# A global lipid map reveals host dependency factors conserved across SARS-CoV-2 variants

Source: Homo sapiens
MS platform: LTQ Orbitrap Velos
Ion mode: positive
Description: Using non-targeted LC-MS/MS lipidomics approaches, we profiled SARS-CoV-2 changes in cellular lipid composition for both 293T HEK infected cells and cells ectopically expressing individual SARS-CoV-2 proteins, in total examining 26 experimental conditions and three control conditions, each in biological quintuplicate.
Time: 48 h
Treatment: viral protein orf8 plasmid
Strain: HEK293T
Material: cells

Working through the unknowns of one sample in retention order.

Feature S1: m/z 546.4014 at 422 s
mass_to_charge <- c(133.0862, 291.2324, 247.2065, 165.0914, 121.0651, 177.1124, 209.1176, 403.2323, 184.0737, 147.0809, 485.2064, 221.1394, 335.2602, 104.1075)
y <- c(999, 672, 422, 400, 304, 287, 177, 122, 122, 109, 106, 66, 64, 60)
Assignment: [M+NH4]+ of C29H52O8; a weak lead is CCCCCCCCCc1ccc(OCCOCCOCCOCCOCCOCCOCCO)cc1 or something close to it. Estimated probability 0.51.
Candidates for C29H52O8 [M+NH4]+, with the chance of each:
- CCCCCCCCCc1ccc(OCCOCCOCCOCCOCCOCCOCCO)cc1 (0.21)
- CCCCCCC(C)(C)c1ccc(OCCOCCOCCOCCOCCOCCOCCO)cc1 (0.17)
- other (0.62)
Assigned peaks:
- 403.2323 C20H35O8+
- 291.2324 C19H31O2+
- 247.2065 C17H27O+
- 209.1176 C12H17O3+
- 184.0737 C9H12O4+•
- 165.0914 C10H13O2+
- 147.0809 C10H11O+
- 121.0651 C8H9O+

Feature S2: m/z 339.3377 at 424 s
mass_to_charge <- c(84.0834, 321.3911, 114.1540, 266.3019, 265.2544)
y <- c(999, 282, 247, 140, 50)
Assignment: Ion formula probably C21H43N2O+. A better scan would help confirm this. Some main peaks are unassigned, so the spectrum may be mixed.

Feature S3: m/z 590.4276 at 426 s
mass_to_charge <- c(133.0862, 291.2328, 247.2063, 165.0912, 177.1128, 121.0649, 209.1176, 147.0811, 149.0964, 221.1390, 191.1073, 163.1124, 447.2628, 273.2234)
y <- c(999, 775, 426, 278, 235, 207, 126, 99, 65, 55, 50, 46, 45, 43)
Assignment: [M+NH4]+ of C31H56O9; a weak lead is CCCCCCCCCc1ccc(OCCOCCOCCOCCOCCOCCOCCOCCO)cc1 or something close to it. Estimated probability 0.52.
Candidates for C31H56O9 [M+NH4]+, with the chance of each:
- CCCCCCCCCc1ccc(OCCOCCOCCOCCOCCOCCOCCOCCO)cc1 (0.32)
- CCCCCCC(C)(C)c1ccc(OCCOCCOCCOCCOCCOCCOCCOCCO)cc1 (0.06)
- CCC(C)CCC(CC)c1ccc(OCCOCCOCCOCCOCCOCCOCCOCCO)cc1 (0.04)
- CCCCC(CCCC)c1ccc(OCCOCCOCCOCCOCCOCCOCCOCCO)cc1 (0.04)
- CCCCCC(C)(CC)c1ccc(OCCOCCOCCOCCOCCOCCOCCOCCO)cc1 (0.03)
- other (0.51)
Assigned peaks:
- 291.2328 C19H31O2+
- 247.2063 C17H27O+
- 209.1176 C12H17O3+
- 191.1073 C12H15O2+
- 165.0912 C10H13O2+
- 163.1124 C11H15O+
- 149.0964 C10H13O+
- 147.0811 C10H11O+
- 121.0649 C8H9O+

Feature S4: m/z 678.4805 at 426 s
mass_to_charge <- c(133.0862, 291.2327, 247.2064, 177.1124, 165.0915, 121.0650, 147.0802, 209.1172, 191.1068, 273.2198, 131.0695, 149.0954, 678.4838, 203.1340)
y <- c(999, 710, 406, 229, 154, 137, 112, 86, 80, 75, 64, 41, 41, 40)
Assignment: [M+NH4]+ of C35H64O11; a weak lead is CCCCCCCCCc1ccc(OCCOCCOCCOCCOCCOCCOCCOCCOCCOCCO)cc1 or something close to it. Estimated probability 0.52.
Candidates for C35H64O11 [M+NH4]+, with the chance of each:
- CCCCCCCCCc1ccc(OCCOCCOCCOCCOCCOCCOCCOCCOCCOCCO)cc1 (0.34)
- CC(C)CC(C)CC(C)c1ccc(OCCOCCOCCOCCOCCOCCOCCOCCOCCOCCO)cc1 (0.06)
- CCC(C)CCC(CC)c1ccc(OCCOCCOCCOCCOCCOCCOCCOCCOCCOCCO)cc1 (0.06)
- CCCCCCC(C)(C)c1ccc(OCCOCCOCCOCCOCCOCCOCCOCCOCCOCCO)cc1 (0.04)
- CC(C)CCCCCCc1ccc(OCCOCCOCCOCCOCCOCCOCCOCCOCCOCCO)cc1 (0.03)
- other (0.47)
Assigned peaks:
- 678.4838 C35H68NO11+ precursor
- 291.2327 C19H31O2+
- 247.2064 C17H27O+
- 209.1172 C12H17O3+
- 191.1068 C12H15O2+
- 177.1124 C8H17O4+
- 165.0915 C10H13O2+
- 147.0802 C10H11O+
- 133.0862 C6H13O3+
- 121.0650 C8H9O+

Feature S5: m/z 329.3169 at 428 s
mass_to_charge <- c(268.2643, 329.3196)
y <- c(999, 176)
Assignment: The ion is C19H41N2O2+. A better scan would help confirm this. Estimated probability 0.96.
Candidates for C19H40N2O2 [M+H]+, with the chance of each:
- N,N-dimethyl-3-(tetradecanoylamino)propan-1-amine oxide, CCCCCCCCCCCCCC(=O)NCCC[N+](C)(C)[O-] (0.25)
- N-[2-(2-hydroxyethylamino)ethyl]pentadecanamide, CCCCCCCCCCCCCCC(=O)NCCNCCO (0.03)
- other (0.72)
Assigned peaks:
- 329.3196 C19H41N2O2+ precursor
- 268.2643 C17H34NO+ (loss of C2H7NO)

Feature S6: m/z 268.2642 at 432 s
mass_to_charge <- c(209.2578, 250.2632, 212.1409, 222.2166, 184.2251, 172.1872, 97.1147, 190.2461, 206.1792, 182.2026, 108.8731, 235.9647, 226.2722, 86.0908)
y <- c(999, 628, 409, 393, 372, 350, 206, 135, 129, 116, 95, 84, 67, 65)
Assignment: Ion formula probably C17H34NO+. A better scan would help confirm this. Some main peaks are unassigned, so the spectrum may be mixed.

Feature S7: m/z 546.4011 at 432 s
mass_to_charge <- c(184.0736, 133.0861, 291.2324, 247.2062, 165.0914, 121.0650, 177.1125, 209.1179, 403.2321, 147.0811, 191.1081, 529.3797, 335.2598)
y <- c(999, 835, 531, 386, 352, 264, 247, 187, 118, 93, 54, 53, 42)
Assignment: Fragments with one fitting formula: 133.0861 C6H13O3+, 121.0650 C8H9O+. Possible markers: 133.0861 (polyethylene glycol unit). No confident formula. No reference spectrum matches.

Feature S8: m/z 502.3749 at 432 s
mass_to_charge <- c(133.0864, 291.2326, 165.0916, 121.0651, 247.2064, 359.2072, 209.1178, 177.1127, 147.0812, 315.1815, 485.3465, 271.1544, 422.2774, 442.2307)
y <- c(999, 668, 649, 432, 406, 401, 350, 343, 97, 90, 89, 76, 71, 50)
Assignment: [M+NH4]+ of C27H48O7; a weak lead is CCCCCCCCCc1ccc(OCCOCCOCCOCCOCCOCCO)cc1 or something close to it. Estimated probability 0.51.
Candidates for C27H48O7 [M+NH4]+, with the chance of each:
- CCCCCCCCCc1ccc(OCCOCCOCCOCCOCCOCCO)cc1 (0.37)
- CCCCCCC(C)(C)c1ccc(OCCOCCOCCOCCOCCOCCO)cc1 (0.29)
- CCC(C)CCC(CC)c1ccc(OCCOCCOCCOCCOCCOCCO)cc1 (0.04)
- other (0.30)
Assigned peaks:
- 485.3465 C27H49O7+ (loss of NH3)
- 359.2072 C18H31O7+
- 315.1815 C16H27O6+
- 271.1544 C14H23O5+
- 247.2064 C17H27O+
- 209.1178 C12H17O3+
- 165.0916 C10H13O2+
- 147.0812 C10H11O+
- 121.0651 C8H9O+
